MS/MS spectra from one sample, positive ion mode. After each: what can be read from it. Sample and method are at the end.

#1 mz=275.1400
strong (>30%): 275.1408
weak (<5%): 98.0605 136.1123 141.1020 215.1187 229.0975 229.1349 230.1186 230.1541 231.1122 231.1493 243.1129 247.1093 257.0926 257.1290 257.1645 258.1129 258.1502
Precursor loses H2O to 257.1290, CH3NO to 230.1186, CH2O2 to 229.1349, C2H6O to 229.0975. By mass alone: 136.1123 C9H14N+, 98.0605 C5H8NO+. RT 0.6 min.

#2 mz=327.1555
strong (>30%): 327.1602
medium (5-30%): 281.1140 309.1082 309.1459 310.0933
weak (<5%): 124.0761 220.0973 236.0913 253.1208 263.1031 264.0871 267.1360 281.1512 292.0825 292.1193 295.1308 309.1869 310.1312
Precursor loses H2O to 309.1459, CH4O to 295.1308, C2H6O to 281.1140, C2H4O2 to 267.1360. By mass alone: 124.0761 C7H10NO+. RT 0.6 min.

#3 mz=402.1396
strong (>30%): 275.0929 [C15H15O5+ (loss of C2H9NO5)] 303.0880 [C16H15O6+ (loss of CH9NO4)] 321.0987 [C16H17O7+ (loss of CH7NO3)] 339.1102 349.0935 [C17H17O8+ (loss of 2 H2O + NH3)] 367.1014 385.1122
medium (5-30%): 229.0872 [C14H13O3+ (loss of C3H11NO7)] 231.1020 [C14H15O3+ (loss of C3H9NO7)] 247.0957 257.0811 [C15H13O4+ (loss of C2H11NO6)] 259.0983 293.1034 [C15H17O6+ (loss of C2H7NO4)] 303.1242 331.0825 [C17H15O7+ (loss of H9NO3)] 331.1192 349.1303 367.1396
C17H24NO10+; most likely C17H20O10 as [M+NH4]+. No structure assigned. RT 0.7 min.

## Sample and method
Source given for the study: environmental samples
MS platform: Q Exactive
Preparation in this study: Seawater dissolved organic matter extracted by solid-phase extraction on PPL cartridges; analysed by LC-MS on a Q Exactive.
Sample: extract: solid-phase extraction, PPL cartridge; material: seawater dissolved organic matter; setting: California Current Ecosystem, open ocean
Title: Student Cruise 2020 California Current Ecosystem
Tags: DOM, Ocean, CCE
